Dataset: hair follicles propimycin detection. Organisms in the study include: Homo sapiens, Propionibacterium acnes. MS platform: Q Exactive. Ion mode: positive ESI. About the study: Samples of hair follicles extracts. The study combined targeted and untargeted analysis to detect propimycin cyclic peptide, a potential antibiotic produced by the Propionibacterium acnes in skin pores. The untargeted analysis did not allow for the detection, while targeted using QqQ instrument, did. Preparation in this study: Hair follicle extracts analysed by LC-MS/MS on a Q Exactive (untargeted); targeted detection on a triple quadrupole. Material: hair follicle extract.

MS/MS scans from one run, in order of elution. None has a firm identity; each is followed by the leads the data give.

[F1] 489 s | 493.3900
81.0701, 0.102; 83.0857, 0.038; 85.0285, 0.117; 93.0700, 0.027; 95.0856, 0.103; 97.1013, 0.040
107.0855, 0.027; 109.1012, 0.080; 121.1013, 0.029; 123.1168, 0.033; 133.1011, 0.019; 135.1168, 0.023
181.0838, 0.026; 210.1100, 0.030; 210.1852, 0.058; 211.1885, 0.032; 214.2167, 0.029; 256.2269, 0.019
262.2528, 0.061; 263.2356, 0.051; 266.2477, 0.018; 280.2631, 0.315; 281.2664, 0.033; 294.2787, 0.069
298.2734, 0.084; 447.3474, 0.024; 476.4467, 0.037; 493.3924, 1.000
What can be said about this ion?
Low-mass fragments fit 133.1011 C10H13+, 109.1012 C8H13+, 107.0855 C8H11+, 97.1013 C7H13+, 95.0856 C7H11+, 93.0700 C7H9+, 85.0285 C4H5O2+, 83.0857 C6H11+, 81.0701 C6H9+. Formula: undetermined. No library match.

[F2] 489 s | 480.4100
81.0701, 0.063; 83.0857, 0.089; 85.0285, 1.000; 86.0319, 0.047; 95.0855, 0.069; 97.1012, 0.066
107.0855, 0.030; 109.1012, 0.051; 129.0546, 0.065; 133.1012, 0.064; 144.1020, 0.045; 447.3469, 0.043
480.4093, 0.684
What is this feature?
Low-mass fragments fit 133.1012 C10H13+, 109.1012 C8H13+, 97.1012 C7H13+, 95.0855 C7H11+, 85.0285 C4H5O2+, 83.0857 C6H11+, 81.0701 C6H9+. Formula: undetermined. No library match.

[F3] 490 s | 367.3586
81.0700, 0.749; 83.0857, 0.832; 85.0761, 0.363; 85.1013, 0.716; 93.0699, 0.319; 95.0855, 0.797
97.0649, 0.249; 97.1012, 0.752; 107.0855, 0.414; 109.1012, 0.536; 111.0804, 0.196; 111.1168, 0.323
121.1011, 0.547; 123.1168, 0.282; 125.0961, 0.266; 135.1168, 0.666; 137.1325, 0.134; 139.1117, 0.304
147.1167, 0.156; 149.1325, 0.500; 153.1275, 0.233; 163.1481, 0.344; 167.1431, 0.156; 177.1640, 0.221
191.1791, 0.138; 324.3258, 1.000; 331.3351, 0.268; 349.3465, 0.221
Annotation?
Composition C24H47O2+; not identified further. Class: Fatty Acyls.
Peaks:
- 349.3465 C24H45O+
- 331.3351 C24H43+
- 191.1791 C14H23+
- 177.1640 C13H21+
- 167.1431 C11H19O+
- 163.1481 C12H19+
- 153.1275 C10H17O+
- 147.1167 C11H15+
- 139.1117 C9H15O+
- 137.1325 C10H17+
- 125.0961 C8H13O+
- 111.1168 C8H15+
- 111.0804 C7H11O+
- 109.1012 C8H13+
- 107.0855 C8H11+
- 97.1012 C7H13+
- 97.0649 C6H9O+
- 95.0855 C7H11+
- 93.0699 C7H9+
- 85.1013 C6H13+
- 83.0857 C6H11+
- 81.0700 C6H9+

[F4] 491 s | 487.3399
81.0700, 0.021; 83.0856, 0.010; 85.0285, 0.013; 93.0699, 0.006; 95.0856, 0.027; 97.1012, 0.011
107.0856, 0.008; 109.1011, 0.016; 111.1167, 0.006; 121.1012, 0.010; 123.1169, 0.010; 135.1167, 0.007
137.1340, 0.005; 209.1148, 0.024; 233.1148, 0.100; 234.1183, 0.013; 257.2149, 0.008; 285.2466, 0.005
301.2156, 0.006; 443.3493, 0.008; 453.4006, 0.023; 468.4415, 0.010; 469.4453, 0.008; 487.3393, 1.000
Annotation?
Low-mass fragments fit 111.1167 C8H15+, 109.1011 C8H13+, 107.0856 C8H11+, 97.1012 C7H13+, 95.0856 C7H11+, 93.0699 C7H9+, 85.0285 C4H5O2+, 83.0856 C6H11+, 81.0700 C6H9+. Formula: undetermined. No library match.

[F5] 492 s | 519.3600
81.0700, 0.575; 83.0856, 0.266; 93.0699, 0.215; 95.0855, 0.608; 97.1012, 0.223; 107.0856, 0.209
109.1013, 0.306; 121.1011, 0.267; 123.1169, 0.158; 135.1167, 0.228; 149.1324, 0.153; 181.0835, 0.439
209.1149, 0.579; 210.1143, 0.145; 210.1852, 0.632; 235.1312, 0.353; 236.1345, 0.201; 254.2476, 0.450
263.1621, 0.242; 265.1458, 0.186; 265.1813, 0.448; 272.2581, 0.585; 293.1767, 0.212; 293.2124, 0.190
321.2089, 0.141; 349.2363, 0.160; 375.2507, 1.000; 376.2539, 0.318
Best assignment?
Low-mass fragments fit 109.1013 C8H13+, 107.0856 C8H11+, 97.1012 C7H13+, 95.0855 C7H11+, 93.0699 C7H9+, 83.0856 C6H11+, 81.0700 C6H9+. Formula: undetermined. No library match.

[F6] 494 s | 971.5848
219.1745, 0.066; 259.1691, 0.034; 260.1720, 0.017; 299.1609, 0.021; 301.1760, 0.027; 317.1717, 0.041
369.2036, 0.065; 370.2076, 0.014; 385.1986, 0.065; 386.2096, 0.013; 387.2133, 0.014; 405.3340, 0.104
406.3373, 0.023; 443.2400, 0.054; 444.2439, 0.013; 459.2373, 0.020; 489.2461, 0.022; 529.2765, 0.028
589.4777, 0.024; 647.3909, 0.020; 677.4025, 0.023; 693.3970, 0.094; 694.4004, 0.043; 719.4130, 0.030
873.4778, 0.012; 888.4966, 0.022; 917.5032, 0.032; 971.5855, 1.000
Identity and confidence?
Formula: undetermined. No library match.

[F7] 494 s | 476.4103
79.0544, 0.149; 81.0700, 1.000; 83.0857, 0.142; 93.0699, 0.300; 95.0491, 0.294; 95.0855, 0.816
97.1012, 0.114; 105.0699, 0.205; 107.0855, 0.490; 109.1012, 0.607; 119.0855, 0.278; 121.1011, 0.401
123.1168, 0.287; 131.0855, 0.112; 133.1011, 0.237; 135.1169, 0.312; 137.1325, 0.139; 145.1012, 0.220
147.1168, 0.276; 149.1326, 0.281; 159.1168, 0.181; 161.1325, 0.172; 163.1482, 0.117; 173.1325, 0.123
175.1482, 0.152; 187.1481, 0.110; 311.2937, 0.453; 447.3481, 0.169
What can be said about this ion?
C30H54NO3+; most likely C30H50O3 as [M+NH4]+. No structure assigned.
Peaks:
- 311.2937 C20H39O2+
- 187.1481 C14H19+
- 175.1482 C13H19+
- 173.1325 C13H17+
- 163.1482 C12H19+
- 161.1325 C12H17+
- 159.1168 C12H15+
- 147.1168 C11H15+
- 145.1012 C11H13+
- 137.1325 C10H17+
- 133.1011 C10H13+
- 131.0855 C10H11+
- 119.0855 C9H11+
- 109.1012 C8H13+
- 107.0855 C8H11+
- 105.0699 C8H9+
- 97.1012 C7H13+
- 95.0855 C7H11+
- 95.0491 C6H7O+
- 93.0699 C7H9+
- 83.0857 C6H11+
- 81.0700 C6H9+
- 79.0544 C6H7+

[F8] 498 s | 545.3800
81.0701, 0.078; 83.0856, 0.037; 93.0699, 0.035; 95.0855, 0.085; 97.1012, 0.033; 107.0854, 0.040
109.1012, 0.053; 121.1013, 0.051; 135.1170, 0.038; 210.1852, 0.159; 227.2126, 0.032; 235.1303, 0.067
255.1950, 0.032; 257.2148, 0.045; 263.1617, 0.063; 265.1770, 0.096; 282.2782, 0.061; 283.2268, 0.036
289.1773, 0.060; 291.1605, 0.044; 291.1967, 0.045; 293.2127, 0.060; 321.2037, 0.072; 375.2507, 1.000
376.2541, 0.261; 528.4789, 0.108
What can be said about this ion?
Low-mass fragments fit 109.1012 C8H13+, 95.0855 C7H11+, 81.0701 C6H9+. Candidate ion formulas, none certain: C28H53N2O8+ (86% of fragment height). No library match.
